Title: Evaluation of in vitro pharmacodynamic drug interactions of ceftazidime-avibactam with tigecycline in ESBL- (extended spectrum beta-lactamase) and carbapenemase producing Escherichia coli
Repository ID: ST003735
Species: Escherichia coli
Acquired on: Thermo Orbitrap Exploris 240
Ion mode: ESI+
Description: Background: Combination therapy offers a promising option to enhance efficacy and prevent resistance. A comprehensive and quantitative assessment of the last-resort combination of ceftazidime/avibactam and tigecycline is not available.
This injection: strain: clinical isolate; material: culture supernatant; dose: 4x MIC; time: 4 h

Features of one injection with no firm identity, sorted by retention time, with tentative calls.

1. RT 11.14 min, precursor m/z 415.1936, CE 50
strong (>30%): 70.065 [C4H8N+] 84.045 [C4H6NO+]
medium (5-30%): 84.081 [C5H10N+] 147.042 114.969 116.883
Annotation?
[M+H]+ of C16H26N6O7; a weak lead is NC(N)=NCCCC(NC(=O)C(CCC(=O)O)NC(=O)C1CCC(=O)N1)C(=O)O or something close to it. Likely class: Polypeptides. This scan alone may not settle the call.
Ranked candidates: NC(N)=NCCCC(NC(=O)C(CCC(=O)O)NC(=O)C1CCC(=O)N1)C(=O)O as [M+H]+: 0.58 | glutamylglutamylarginine, NC(N)=NCCCC(NC(=O)C(CCC(=O)O)NC(=O)C(N)CCC(=O)O)C(=O)O as [M+H-H2O]+: 0.08 | none of these: 0.34

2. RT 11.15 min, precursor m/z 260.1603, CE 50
strong (>30%): 84.081 [C5H10N+] 86.096 [C5H12N+] 130.086 [C6H12NO2+]
medium (5-30%): 147.113 [C6H15N2O2+] 129.102 [C6H13N2O+]
What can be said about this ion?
C11H22N3O4+; most likely C11H21N3O4 as [M+H]+. No structure assigned. The spectrum may be mixed.

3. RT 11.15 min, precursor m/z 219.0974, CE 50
strong (>30%): 74.060 [C3H8NO+] 84.044 [C4H6NO+] 148.060 [C5H10NO4+ (loss of C3H5NO)] 60.044 [C2H6NO+] 102.055 [C4H8NO2+] 86.096 [C5H12N+] 130.050 [C5H8NO3+ (loss of C3H7NO2)] 72.081 [C4H10N+]
medium (5-30%): 56.049 [C3H6N+] 86.060 [C4H8NO+]
Best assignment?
[M+H]+ of C8H14N2O5; a weak lead is Alanine glutamate, CC(N)C(=O)NC(CCC(=O)O)C(=O)O or something close to it. Likely class: Carboxylic acids and derivatives.
Ranked candidates for C8H14N2O5 [M+H]+: Alanine glutamate, CC(N)C(=O)NC(CCC(=O)O)C(=O)O: 0.67 | none of these: 0.33

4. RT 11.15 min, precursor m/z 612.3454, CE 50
strong (>30%): 70.065 [C4H8N+] 612.347 [precursor] 110.071 [C5H8N3+] 86.060 [C4H8NO+]
medium (5-30%): 86.096 [C5H12N+] 156.077 [C6H10N3O2+] 425.215 72.081 [C4H10N+] 171.077 [C7H11N2O3+] 127.087 [C6H11N2O+]
Which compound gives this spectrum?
C26H46N9O8+; most likely C26H45N9O8 as [M+H]+. No structure assigned. Likely class: Polypeptides.

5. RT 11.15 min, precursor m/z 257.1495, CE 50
strong (>30%): 98.096 [C6H12N+]
medium (5-30%): 98.060 [C5H8NO+] 70.065 [C4H8N+] 110.071 84.081 [C5H10N+] 103.888 81.927 108.843
Which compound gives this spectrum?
C12H21N2O4+; most likely C12H20N2O4 as [M+H]+. No structure assigned. Likely class: Carboxylic acids and derivatives.
Ranked candidates for C12H20N2O4 [M+H]+: CCC(C)C(NC(=O)CN1CCCC1=O)C(=O)O: 0.10 | CC(C)CC(NC(=O)C1CCCN1C=O)C(=O)O (in silico): 0.06 | CCC(C)C(NC(=O)C1CCCN1C=O)C(=O)O (in silico): 0.05 | CC(C)CC(NC(=O)CN1CCCC1=O)C(=O)O: 0.03 | none of these: 0.76

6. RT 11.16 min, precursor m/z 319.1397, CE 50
strong (>30%): 110.071 [C5H8N3+]
medium (5-30%): 83.060 [C4H7N2+] 93.045 [C5H5N2+]
weak (<5%): 156.077
Identity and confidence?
[M+H]+ of C15H18N4O4; a weak lead is histidyltyrosine, NC(Cc1cnc[nH]1)C(=O)NC(Cc1ccc(O)cc1)C(=O)O or something close to it. Likely class: Carboxylic acids and derivatives.
Ranked candidates for C15H18N4O4 [M+H]+: histidyltyrosine, NC(Cc1cnc[nH]1)C(=O)NC(Cc1ccc(O)cc1)C(=O)O: 0.34 | none of these: 0.66

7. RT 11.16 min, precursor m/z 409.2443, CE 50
strong (>30%): 84.081 [C5H10N+] 129.102 [C6H13N2O+]
medium (5-30%): 136.076 [C8H10NO+] 72.081 [C4H10N+]
weak (<5%): 138.128 56.049 101.107 91.054 246.182 183.150
Which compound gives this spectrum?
[M+H]+ of C20H32N4O5; a weak lead is Lys-Val-Tyr, CC(C)C(NC(=O)C(N)CCCCN)C(=O)NC(Cc1ccc(O)cc1)C(=O)O or something close to it.
Ranked candidates for C20H32N4O5 [M+H]+: Lys-Val-Tyr, CC(C)C(NC(=O)C(N)CCCCN)C(=O)NC(Cc1ccc(O)cc1)C(=O)O: 0.69 | none of these: 0.31

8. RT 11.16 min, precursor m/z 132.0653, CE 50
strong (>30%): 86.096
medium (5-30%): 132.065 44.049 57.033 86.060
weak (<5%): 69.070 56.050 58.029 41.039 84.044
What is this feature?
Ion formula C5H10NO3+; adduct and structure open. Much of the strong signal is not assigned to this ion. The spectrum may be mixed.
